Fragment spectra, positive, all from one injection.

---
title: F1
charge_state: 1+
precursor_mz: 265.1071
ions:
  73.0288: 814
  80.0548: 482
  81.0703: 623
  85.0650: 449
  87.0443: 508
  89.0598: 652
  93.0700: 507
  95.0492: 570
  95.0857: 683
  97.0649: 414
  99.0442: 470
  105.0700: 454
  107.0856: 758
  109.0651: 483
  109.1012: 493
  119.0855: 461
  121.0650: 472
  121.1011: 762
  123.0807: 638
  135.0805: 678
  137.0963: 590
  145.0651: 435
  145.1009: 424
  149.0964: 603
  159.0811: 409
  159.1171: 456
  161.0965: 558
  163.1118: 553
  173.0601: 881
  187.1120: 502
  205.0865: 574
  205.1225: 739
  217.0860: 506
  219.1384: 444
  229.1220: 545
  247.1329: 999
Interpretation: The ion is C14H17O5+. (p = 0.97). Eluted at 3.8 min.
Fragment ions: 217.0860: C13H13O3+ (CH4O2 lost); 205.0865: C12H13O3+ (C2H4O2 lost); 187.1120: C13H15O+ (CH2O4 lost); 173.0601: C11H9O2+ (C3H8O3 lost); 163.1118: C11H15O+ (C3H2O4 lost); 161.0965: C11H13O+ (C3H4O4 lost); 159.1171: C12H15+ (C2H2O5 lost); 159.0811: C11H11O+ (C3H6O4 lost); 149.0964: C10H13O+ (C4H4O4 lost); 145.1009: C11H13+ (C3H4O5 lost); 145.0651: C10H9O+ (C4H8O4 lost); 137.0963: C9H13O+ (C5H4O4 lost); 135.0805: C9H11O+ (C5H6O4 lost); 123.0807: C8H11O+ (C6H6O4 lost); 121.1011: C9H13+ (C5H4O5 lost); 121.0650: C8H9O+ (C6H8O4 lost); 119.0855: C9H11+ (C5H6O5 lost); 109.1012: C8H13+ (C6H4O5 lost); 109.0651: C7H9O+ (C7H8O4 lost); 107.0856: C8H11+ (C6H6O5 lost); 105.0700: C8H9+ (C6H8O5 lost); 99.0442: C5H7O2+ (C9H10O3 lost); 97.0649: C6H9O+ (C8H8O4 lost); 95.0857: C7H11+ (C7H6O5 lost); 95.0492: C6H7O+ (C8H10O4 lost); 93.0700: C7H9+ (C7H8O5 lost); 89.0598: C4H9O2+ (C10H8O3 lost); 87.0443: C4H7O2+ (C10H10O3 lost); 85.0650: C5H9O+ (C9H8O4 lost); 81.0703: C6H9+ (C8H8O5 lost); 73.0288: C3H5O2+ (C11H12O3 lost)

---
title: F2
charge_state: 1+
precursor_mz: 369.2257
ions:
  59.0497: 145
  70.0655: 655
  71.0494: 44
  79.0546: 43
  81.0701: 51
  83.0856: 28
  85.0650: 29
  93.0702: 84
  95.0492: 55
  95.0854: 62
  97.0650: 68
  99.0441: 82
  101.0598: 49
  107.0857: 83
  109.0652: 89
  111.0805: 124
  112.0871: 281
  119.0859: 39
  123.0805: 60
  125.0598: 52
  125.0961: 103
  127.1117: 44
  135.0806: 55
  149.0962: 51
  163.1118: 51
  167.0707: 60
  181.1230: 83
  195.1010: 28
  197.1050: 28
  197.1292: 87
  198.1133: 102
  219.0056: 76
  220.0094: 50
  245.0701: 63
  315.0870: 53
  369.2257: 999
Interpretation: Fragments with one fitting formula: 167.0707 C9H11O3+, 163.1118 C11H15O+, 149.0962 C10H13O+, 135.0806 C9H11O+, 127.1117 C8H15O+, 125.0961 C8H13O+, 125.0598 C7H9O2+, 123.0805 C8H11O+, 119.0859 C9H11+, 112.0871 C5H10N3+, 111.0805 C7H11O+, 109.0652 C7H9O+, 107.0857 C8H11+, 101.0598 C5H9O2+, 99.0441 C5H7O2+, 97.0650 C6H9O+, 95.0854 C7H11+, 95.0492 C6H7O+, 93.0702 C7H9+, 81.0701 C6H9+, 79.0546 C6H7+, 71.0494 C4H7O+, 70.0655 C4H8N+, 59.0497 C3H7O+. Often a marker: 70.0655 (proline immonium); isomers are possible. Eluted at 3.8 min.

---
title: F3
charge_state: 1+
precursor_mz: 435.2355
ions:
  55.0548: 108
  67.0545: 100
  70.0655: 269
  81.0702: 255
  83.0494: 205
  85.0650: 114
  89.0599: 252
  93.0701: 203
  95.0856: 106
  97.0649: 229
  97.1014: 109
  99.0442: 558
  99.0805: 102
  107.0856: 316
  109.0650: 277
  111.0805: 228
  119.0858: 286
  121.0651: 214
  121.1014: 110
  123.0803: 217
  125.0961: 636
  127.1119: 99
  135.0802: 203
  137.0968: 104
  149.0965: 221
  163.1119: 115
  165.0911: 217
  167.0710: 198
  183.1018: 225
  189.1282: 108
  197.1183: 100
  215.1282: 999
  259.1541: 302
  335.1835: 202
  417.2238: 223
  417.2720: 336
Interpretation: Fragments with one fitting formula: 167.0710 C9H11O3+, 163.1119 C11H15O+, 149.0965 C10H13O+, 137.0968 C9H13O+, 127.1119 C8H15O+, 125.0961 C8H13O+, 123.0803 C8H11O+, 121.1014 C9H13+, 121.0651 C8H9O+, 119.0858 C9H11+, 111.0805 C7H11O+, 109.0650 C7H9O+, 107.0856 C8H11+, 99.0805 C6H11O+, 99.0442 C5H7O2+, 97.1014 C7H13+, 97.0649 C6H9O+, 95.0856 C7H11+, 93.0701 C7H9+, 89.0599 C4H9O2+, 85.0650 C5H9O+, 83.0494 C5H7O+, 81.0702 C6H9+, 70.0655 C4H8N+, 67.0545 C5H7+, 55.0548 C4H7+. Often a marker: 89.0599 (polyethylene glycol unit), 70.0655 (proline immonium); isomers are possible. Eluted at 3.9 min.

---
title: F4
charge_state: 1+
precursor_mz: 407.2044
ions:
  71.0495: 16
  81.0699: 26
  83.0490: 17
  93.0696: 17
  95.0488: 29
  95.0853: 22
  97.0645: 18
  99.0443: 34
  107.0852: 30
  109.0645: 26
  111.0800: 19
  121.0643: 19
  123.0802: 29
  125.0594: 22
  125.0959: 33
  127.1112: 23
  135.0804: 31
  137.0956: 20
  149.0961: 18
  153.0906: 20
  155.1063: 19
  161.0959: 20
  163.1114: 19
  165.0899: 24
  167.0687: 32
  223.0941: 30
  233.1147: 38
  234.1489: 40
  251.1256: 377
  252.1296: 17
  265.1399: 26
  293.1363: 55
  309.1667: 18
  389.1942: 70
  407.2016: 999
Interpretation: Mass differences fit H2O to 389.1942. Fragments with one fitting formula: 135.0804 C9H11O+, 125.0959 C8H13O+, 107.0852 C8H11+, 99.0443 C5H7O2+, 95.0853 C7H11+, 81.0699 C6H9+. Eluted at 3.9 min.

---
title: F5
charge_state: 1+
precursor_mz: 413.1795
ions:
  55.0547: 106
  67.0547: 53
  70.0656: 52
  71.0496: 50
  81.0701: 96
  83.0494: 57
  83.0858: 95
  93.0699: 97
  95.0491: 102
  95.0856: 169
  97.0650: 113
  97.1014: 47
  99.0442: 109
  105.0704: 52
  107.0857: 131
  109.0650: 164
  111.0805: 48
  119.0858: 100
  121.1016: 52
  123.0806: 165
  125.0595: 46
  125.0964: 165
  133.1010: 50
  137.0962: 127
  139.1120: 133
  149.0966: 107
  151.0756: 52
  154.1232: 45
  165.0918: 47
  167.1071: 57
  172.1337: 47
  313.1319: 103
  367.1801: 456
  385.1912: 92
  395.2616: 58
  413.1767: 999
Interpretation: Fragments with one fitting formula: 172.1337 C9H18NO2+, 167.1071 C10H15O2+, 165.0918 C10H13O2+, 154.1232 C9H16NO+, 149.0966 C10H13O+, 139.1120 C9H15O+, 137.0962 C9H13O+, 133.1010 C10H13+, 125.0964 C8H13O+, 125.0595 C7H9O2+, 123.0806 C8H11O+, 121.1016 C9H13+, 119.0858 C9H11+, 111.0805 C7H11O+, 109.0650 C7H9O+, 107.0857 C8H11+, 105.0704 C8H9+, 99.0442 C5H7O2+, 97.1014 C7H13+, 97.0650 C6H9O+, 95.0856 C7H11+, 95.0491 C6H7O+, 93.0699 C7H9+, 83.0858 C6H11+, 83.0494 C5H7O+, 81.0701 C6H9+, 71.0496 C4H7O+, 70.0656 C4H8N+, 67.0547 C5H7+, 55.0547 C4H7+. Eluted at 3.9 min.

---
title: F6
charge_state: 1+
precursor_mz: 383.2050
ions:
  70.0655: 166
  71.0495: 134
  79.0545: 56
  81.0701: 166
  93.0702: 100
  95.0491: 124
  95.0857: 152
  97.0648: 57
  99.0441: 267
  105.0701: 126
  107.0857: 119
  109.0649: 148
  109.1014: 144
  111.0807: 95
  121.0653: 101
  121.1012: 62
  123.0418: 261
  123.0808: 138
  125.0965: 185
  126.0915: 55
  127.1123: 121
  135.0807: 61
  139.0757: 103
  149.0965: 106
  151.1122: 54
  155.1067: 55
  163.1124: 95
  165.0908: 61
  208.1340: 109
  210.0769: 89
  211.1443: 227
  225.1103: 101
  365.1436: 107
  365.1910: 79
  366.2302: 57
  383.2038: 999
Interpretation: Fragments with one fitting formula: 163.1124 C11H15O+, 155.1067 C9H15O2+, 151.1122 C10H15O+, 149.0965 C10H13O+, 139.0757 C8H11O2+, 135.0807 C9H11O+, 127.1123 C8H15O+, 126.0915 C7H12NO+, 125.0965 C8H13O+, 123.0808 C8H11O+, 121.1012 C9H13+, 121.0653 C8H9O+, 111.0807 C7H11O+, 109.1014 C8H13+, 109.0649 C7H9O+, 107.0857 C8H11+, 105.0701 C8H9+, 99.0441 C5H7O2+, 97.0648 C6H9O+, 95.0857 C7H11+, 95.0491 C6H7O+, 93.0702 C7H9+, 81.0701 C6H9+, 79.0545 C6H7+, 71.0495 C4H7O+, 70.0655 C4H8N+. Often a marker: 70.0655 (proline immonium); isomers are possible. Tentative formulas, best first: C19H28N4NaO3+ (score 0.10, explains 96%). Eluted at 3.9 min.

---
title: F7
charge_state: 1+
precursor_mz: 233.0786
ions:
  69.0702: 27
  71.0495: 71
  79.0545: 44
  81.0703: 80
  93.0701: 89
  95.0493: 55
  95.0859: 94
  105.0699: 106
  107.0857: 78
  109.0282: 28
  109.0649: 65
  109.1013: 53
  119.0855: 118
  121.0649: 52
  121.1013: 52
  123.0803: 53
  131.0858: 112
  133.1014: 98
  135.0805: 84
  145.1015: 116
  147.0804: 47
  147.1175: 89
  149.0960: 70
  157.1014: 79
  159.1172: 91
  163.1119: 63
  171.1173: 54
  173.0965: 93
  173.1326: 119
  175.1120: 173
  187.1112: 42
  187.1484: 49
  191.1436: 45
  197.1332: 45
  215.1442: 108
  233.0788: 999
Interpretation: Best ion formula, uncertain: C11H14NaO4+. (p = 0.59). Eluted at 3.9 min.
Fragment ions: 233.0788: precursor; 149.0960: C10H13O+ (CHNaO3 lost); 147.0804: C10H11O+ (CH3NaO3 lost); 135.0805: C9H11O+ (C2H3NaO3 lost); 131.0858: C10H11+ (CH3NaO4 lost); 123.0803: C8H11O+ (C3H3NaO3 lost); 121.1013: C9H13+ (C2HNaO4 lost); 121.0649: C8H9O+ (C3H5NaO3 lost); 119.0855: C9H11+ (C2H3NaO4 lost); 109.1013: C8H13+ (C3HNaO4 lost); 109.0649: C7H9O+ (C4H5NaO3 lost); 109.0282: C6H5O2+ (C5H9NaO2 lost); 107.0857: C8H11+ (C3H3NaO4 lost); 105.0699: C8H9+ (C3H5NaO4 lost); 95.0859: C7H11+ (C4H3NaO4 lost); 95.0493: C6H7O+ (C5H7NaO3 lost); 93.0701: C7H9+ (C4H5NaO4 lost); 81.0703: C6H9+ (C5H5NaO4 lost); 79.0545: C6H7+ (C5H7NaO4 lost); 71.0495: C4H7O+ (C7H7NaO3 lost); 69.0702: C5H9+ (C6H5NaO4 lost)

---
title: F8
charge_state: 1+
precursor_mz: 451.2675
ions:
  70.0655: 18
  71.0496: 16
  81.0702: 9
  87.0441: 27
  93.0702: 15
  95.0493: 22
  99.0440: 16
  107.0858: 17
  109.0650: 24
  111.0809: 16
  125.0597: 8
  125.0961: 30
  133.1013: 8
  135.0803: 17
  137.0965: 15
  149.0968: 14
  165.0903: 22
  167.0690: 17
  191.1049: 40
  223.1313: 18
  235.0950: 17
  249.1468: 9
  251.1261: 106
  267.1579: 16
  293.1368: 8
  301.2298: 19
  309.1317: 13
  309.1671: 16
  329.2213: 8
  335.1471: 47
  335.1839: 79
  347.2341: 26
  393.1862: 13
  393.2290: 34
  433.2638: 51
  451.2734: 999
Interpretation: Fragments with one fitting formula: 149.0968 C10H13O+, 137.0965 C9H13O+, 135.0803 C9H11O+, 133.1013 C10H13+, 125.0961 C8H13O+, 125.0597 C7H9O2+, 111.0809 C7H11O+, 109.0650 C7H9O+, 107.0858 C8H11+, 99.0440 C5H7O2+, 95.0493 C6H7O+, 93.0702 C7H9+, 87.0441 C4H7O2+, 81.0702 C6H9+, 71.0496 C4H7O+, 70.0655 C4H8N+. Often a marker: 70.0655 (proline immonium); isomers are possible. Eluted at 4.0 min.

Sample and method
Organism: Homo sapiens
Acquired on: Q Exactive
Study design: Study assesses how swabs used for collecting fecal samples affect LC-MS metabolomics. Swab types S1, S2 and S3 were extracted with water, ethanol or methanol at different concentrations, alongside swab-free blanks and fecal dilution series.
This injection: method: C18 RP-UHPLC Q Exactive positive; swab type: S3; material: feces; extract: 100% water
Study: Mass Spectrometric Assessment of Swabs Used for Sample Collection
Keywords: Swab, metabolomics, GNPS, feces
Accession: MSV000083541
